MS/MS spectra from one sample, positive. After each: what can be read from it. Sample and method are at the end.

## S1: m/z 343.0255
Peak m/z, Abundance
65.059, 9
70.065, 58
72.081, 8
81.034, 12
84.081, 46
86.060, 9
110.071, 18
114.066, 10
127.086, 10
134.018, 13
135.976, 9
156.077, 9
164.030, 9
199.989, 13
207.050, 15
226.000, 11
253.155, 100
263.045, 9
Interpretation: Small ions: 114.066 C4H8N3O+, 110.071 C5H8N3+, 86.060 C4H8NO+, 84.081 C5H10N+, 81.034 C5H5O+, 72.081 C4H10N+, 70.065 C4H8N+. It comes off at 16 s.

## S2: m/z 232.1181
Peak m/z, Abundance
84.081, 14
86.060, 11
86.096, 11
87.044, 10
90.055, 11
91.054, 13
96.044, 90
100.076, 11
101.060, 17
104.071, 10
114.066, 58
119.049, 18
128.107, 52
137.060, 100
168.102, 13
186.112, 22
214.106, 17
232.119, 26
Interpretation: Likely formula C10H17NO5 ([M+H]+, ion C10H18NO5+). It comes off at 27 s.
Peak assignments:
- 232.119 = precursor
- 186.112 = C9H16NO3+ loss of CH2O2
- 168.102 = C9H14NO2+ loss of CH2O2 + H2O
- 137.060 = C8H9O2+ loss of C2H9NO3
- 128.107 = C7H14NO+
- 119.049 = C8H7O+
- 104.071 = C4H10NO2+
- 101.060 = C5H9O2+
- 100.076 = C5H10NO+
- 96.044 = C5H6NO+
- 91.054 = C7H7+
- 90.055 = C3H8NO2+
- 87.044 = C4H7O2+
- 86.096 = C5H12N+
- 86.060 = C4H8NO+
- 84.081 = C5H10N+

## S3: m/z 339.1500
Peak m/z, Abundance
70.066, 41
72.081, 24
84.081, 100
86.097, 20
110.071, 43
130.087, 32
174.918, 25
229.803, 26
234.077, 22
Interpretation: Small ions: 130.087 C6H12NO2+, 110.071 C5H8N3+, 86.097 C5H12N+, 84.081 C5H10N+, 72.081 C4H10N+, 70.066 C4H8N+. It comes off at 28 s.

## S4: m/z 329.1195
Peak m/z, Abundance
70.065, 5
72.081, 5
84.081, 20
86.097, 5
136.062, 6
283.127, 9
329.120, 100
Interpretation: Formula candidates: C11H25N2O5S2+ (86% of fragment height). Small ions: 86.097 C5H12N+, 84.081 C5H10N+, 72.081 C4H10N+, 70.065 C4H8N+. It comes off at 36 s.

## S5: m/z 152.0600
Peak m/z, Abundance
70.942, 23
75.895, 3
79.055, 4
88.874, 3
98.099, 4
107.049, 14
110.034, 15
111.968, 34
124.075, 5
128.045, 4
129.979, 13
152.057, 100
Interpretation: Small ions: 107.049 C7H7O+, 79.055 C6H7+. It comes off at 43 s.

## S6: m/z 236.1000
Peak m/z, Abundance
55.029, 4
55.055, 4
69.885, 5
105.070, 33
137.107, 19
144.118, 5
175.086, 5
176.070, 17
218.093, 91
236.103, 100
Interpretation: Small ions: 137.107 C8H13N2+. It comes off at 54 s.

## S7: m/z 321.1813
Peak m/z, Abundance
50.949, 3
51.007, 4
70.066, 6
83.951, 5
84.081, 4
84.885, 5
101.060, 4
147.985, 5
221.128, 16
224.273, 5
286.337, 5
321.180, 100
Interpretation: Small ions: 101.060 C5H9O2+, 84.081 C5H10N+, 70.066 C4H8N+. It comes off at 143 s.

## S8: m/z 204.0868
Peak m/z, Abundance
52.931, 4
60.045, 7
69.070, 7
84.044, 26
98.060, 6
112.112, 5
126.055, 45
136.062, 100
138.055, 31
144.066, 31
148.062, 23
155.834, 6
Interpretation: Composition C8H14NO5+; not identified further. It comes off at 149 s.
Peak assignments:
- 144.066 = C6H10NO3+ loss of C2H4O2
- 138.055 = C7H8NO2+ loss of CH6O3
- 126.055 = C6H8NO2+ loss of C2H6O3
- 98.060 = C5H8NO+
- 84.044 = C4H6NO+
- 69.070 = C5H9+
- 60.045 = C2H6NO+

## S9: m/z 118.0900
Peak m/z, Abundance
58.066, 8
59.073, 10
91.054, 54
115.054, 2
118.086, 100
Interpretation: Unassigned. It comes off at 164 s.

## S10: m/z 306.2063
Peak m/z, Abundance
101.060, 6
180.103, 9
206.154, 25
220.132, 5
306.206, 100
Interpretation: Likely formula C18H27NO3 ([M+H]+, ion C18H28NO3+). It comes off at 183 s.
Peak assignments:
- 306.206 = precursor
- 220.132 = C13H18NO2+ loss of C5H10O
- 206.154 = C13H20NO+
- 180.103 = C10H14NO2+
- 101.060 = C5H9O2+

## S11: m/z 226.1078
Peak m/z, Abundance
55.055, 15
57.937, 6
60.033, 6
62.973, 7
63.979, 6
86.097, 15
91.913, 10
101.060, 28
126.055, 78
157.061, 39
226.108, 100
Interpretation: Ion formula probably C11H16NO4+. It comes off at 189 s.
Peak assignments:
- 226.108 = precursor
- 126.055 = C6H8NO2+
- 101.060 = C5H9O2+
- 86.097 = C5H12N+
- 55.055 = C4H7+
Chance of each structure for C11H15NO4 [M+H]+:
- 5-(3-hydroxy-2-methyl-4-oxo-1-pyridinyl)pentanoic acid, Cc1c(O)c(=O)ccn1CCCCC(=O)O (35%)
- not listed (65%)

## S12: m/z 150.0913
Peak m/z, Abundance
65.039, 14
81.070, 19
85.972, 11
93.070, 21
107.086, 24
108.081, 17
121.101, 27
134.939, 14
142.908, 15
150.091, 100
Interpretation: Likely formula C9H11NO ([M+H]+, ion C9H12NO+). It comes off at 222 s.
Peak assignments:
- 150.091 = precursor
- 108.081 = C7H10N+ loss of C2H2O
- 107.086 = C8H11+ loss of HNCO
- 93.070 = C7H9+ loss of C2H3NO
- 81.070 = C6H9+ loss of C3H3NO
- 65.039 = C5H5+ loss of C4H7NO
Chance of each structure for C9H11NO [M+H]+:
- 2-isocyanato-6-methylcyclohepta-1,3-diene, CC1CC=CC(N=C=O)=CC1 (9%)
- 1-isocyanato-2,5-dimethylcyclohexa-1,3-diene, CC1=C(N=C=O)CC(C)C=C1 (7%)
- 5-isocyanatobicyclo[2.2.2]oct-2-ene, O=C=NC1CC2C=CC1CC2 (5%)
- not listed (79%)

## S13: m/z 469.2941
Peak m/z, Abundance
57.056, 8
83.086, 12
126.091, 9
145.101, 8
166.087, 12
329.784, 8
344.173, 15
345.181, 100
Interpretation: Small ions: 145.101 C11H13+, 126.091 C7H12NO+, 83.086 C6H11+. It comes off at 234 s.

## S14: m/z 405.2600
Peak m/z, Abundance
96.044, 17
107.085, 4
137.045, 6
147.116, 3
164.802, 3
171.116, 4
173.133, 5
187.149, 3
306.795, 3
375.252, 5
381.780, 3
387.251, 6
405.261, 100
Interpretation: Ion formula probably C22H38NaO5+. Likely class: Fatty Acyls. It comes off at 285 s.
Peak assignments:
- 405.261 = precursor
- 387.251 = C22H36NaO4+ loss of H2O
- 375.252 = C21H36NaO4+ loss of CH2O
- 187.149 = C14H19+
- 173.133 = C13H17+
- 171.116 = C13H15+
- 137.045 = C4H9O5+
- 107.085 = C8H11+

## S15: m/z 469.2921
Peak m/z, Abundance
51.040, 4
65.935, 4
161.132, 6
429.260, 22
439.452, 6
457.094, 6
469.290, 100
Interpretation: Formula candidates: C22H46O8P+ (44% of fragment height). Small ions: 161.132 C12H17+. It comes off at 303 s.

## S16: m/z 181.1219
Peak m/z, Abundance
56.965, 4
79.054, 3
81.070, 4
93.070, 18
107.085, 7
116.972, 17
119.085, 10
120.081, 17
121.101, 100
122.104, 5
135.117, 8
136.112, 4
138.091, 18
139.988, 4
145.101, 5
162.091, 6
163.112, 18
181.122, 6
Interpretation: Formula candidates: C11H17O2+ (56% of fragment height). If C11H17O2+: fragments: 163.112 C11H15O+, 145.101 C11H13+, 135.117 C10H15+, 121.101 C9H13+, 119.085 C9H11+, 107.085 C8H11+, 93.070 C7H9+. Neutral losses: H2O to 163.112, C2H4O2 to 121.101. It comes off at 309 s.

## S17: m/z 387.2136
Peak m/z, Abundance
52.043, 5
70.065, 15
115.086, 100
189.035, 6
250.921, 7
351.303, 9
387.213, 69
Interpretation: Small ions: 115.086 C5H11N2O+, 70.065 C4H8N+. It comes off at 331 s.

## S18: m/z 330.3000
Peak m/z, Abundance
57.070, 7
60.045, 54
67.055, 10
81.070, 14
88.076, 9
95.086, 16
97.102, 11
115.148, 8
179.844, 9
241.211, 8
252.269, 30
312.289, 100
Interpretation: Likely formula C19H39NO3 ([M+H]+, ion C19H40NO3+). It comes off at 394 s.
Peak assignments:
- 312.289 = C19H38NO2+ loss of H2O
- 252.269 = C17H34N+ loss of C2H6O3
- 115.148 = C8H19+
- 97.102 = C7H13+
- 95.086 = C7H11+
- 88.076 = C4H10NO+
- 81.070 = C6H9+
- 67.055 = C5H7+
- 60.045 = C2H6NO+
- 57.070 = C4H9+

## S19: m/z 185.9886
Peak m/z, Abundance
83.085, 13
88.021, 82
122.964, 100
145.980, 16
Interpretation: Reads as inorganic or metal-containing ion. It comes off at 539 s.

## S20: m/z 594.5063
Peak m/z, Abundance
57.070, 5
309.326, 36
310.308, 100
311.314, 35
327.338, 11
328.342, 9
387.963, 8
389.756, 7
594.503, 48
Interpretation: Composition C34H69NNaO5+; not identified further. This ion alone may not settle the call. It comes off at 586 s.

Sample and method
Source: Rattus norvegicus
Instrument: Q Exactive
Preparation in this study: Cecum content extracted in 50% methanol, diluted 10x, 5 uL injected; C18 reverse-phase UHPLC on Thermo Q Exactive, positive mode LC-MS/MS.
Method: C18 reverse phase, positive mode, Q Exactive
Setting: site MI
Material: cecum
Extract: 50% MeOH
Data set: CMI - SEED - Cecum Metabolomics
MassIVE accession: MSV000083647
